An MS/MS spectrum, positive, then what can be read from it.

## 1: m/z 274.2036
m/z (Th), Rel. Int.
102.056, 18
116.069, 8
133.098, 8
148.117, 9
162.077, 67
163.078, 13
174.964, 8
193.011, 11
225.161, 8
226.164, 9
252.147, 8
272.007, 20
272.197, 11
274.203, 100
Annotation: Low-mass fragments fit 102.056 C4H8NO2+. Ranked ion formulas (unconfirmed): C14H28NO4+ (score 0.23, explains 35%). tR 155 s.

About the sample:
Sample origin: Mus musculus
Acquired on: maXis
Study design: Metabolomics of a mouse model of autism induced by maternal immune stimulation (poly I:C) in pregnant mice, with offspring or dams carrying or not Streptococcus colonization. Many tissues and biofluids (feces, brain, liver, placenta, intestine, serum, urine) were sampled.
Material: fetal brain
Treatment: poly I:C, Streptococcus
Dataset: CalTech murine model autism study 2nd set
